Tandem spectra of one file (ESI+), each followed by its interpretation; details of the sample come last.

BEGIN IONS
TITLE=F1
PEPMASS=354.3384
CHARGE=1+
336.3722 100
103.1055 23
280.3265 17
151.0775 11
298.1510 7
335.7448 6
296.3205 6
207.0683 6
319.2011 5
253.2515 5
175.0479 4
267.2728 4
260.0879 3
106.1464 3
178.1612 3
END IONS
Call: Ion formula probably C22H44NO2+. A better scan would help confirm this. Much of the strong signal is not assigned to this ion. Observed at 482 s.

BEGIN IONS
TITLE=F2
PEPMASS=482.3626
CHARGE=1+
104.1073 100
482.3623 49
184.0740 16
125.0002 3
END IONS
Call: Probably LPC O-16:0, C24H52NO6P, as [M+H]+. Observed at 503 s.
Assigned peaks: 104.1073 C5H14NO+; 184.0740 C5H15NO4P+; 482.3623 C24H53NO6P+ precursor

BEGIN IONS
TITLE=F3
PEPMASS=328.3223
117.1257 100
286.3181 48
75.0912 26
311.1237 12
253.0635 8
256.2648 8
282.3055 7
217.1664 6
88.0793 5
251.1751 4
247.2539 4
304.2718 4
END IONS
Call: Composition C20H42NO2+; not identified further. Much of the strong signal is not assigned to this ion. Observed at 496 s.

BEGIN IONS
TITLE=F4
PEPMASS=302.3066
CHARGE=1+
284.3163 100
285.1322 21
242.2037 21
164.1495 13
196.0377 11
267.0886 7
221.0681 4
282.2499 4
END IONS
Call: Composition C18H40NO2+; not identified further. Much of the strong signal is not assigned to this ion. Observed at 514 s.

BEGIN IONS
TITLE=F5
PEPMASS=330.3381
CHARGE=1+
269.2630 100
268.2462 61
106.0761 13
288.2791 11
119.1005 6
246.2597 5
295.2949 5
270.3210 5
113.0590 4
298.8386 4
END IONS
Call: Composition C20H44NO2+; not identified further. A better scan would help confirm this. Much of the strong signal is not assigned to this ion. Observed at 483 s.

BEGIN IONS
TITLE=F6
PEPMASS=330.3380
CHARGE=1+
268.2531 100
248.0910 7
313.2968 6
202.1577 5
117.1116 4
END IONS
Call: Composition C20H44NO2+; not identified further. A better scan would help confirm this. Much of the strong signal is not assigned to this ion. Observed at 506 s.

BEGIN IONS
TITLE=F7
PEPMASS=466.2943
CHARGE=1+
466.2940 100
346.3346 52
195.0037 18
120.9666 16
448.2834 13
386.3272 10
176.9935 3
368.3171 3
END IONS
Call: Mass differences fit H2O to 448.2834, HPO3 to 386.3272. Formula: undetermined. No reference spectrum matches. Observed at 488 s.

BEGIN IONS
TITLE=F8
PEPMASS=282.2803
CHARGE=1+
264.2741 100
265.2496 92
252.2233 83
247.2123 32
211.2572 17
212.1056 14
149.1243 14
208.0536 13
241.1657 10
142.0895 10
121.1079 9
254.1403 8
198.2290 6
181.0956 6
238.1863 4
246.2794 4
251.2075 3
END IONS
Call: Ion formula probably C18H36NO+. Much of the strong signal is not assigned to this ion. Observed at 517 s.

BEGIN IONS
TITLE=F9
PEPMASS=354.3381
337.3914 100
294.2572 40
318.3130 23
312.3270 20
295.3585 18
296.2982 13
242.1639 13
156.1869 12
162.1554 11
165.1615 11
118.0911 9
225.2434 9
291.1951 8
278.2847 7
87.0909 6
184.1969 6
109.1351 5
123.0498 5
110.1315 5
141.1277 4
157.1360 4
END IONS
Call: Ion formula probably C22H44NO2+. Much of the strong signal is not assigned to this ion. Observed at 501 s.

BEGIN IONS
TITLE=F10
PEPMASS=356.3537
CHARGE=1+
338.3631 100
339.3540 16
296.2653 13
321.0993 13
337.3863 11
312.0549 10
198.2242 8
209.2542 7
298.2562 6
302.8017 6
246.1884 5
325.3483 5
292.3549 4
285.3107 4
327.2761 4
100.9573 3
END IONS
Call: Composition C22H46NO2+; not identified further. Much of the strong signal is not assigned to this ion. Observed at 501 s.

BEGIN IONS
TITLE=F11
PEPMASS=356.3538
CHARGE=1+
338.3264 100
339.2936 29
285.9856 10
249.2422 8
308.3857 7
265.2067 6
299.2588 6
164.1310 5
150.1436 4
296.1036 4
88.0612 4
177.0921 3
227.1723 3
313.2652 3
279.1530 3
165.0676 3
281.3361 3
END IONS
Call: Ion formula probably C22H46NO2+. Much of the strong signal is not assigned to this ion. Observed at 491 s.

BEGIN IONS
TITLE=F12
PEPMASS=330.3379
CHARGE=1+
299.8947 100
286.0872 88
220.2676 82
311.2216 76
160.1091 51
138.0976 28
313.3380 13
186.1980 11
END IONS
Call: Ion formula probably C20H44NO2+. Much of the strong signal is not assigned to this ion. Observed at 516 s.

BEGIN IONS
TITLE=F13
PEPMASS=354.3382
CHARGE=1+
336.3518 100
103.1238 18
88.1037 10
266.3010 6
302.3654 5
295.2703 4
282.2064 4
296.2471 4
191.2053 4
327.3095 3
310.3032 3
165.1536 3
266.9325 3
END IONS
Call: Ion formula probably C22H44NO2+. A better scan would help confirm this. Much of the strong signal is not assigned to this ion. Observed at 491 s.

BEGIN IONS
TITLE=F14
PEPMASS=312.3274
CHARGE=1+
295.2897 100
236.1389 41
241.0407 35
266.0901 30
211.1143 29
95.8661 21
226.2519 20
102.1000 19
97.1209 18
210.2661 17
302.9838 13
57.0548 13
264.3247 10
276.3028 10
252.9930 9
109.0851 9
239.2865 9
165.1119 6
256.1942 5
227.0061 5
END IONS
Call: Ion formula probably C20H42NO+. Much of the strong signal is not assigned to this ion. Observed at 510 s.

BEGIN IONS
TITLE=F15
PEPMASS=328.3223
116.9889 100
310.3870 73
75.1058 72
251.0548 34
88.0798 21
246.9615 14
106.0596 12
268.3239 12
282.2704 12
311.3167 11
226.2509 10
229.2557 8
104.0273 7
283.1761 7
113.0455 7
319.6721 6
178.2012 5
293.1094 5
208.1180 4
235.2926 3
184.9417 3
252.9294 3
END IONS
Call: Ion formula probably C20H42NO2+. Much of the strong signal is not assigned to this ion. Observed at 517 s.

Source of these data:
Sample origin: Homo sapiens
Mass spectrometer: LTQ Orbitrap Velos
Preparation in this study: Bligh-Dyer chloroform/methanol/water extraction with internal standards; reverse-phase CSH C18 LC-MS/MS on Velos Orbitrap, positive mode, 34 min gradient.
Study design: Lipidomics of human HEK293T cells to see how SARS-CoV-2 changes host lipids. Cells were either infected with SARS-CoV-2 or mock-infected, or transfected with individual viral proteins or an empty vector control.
Treatment: viral protein orf9c plasmid
Time: 48 h
Strain: HEK293T
Material: cells
Project: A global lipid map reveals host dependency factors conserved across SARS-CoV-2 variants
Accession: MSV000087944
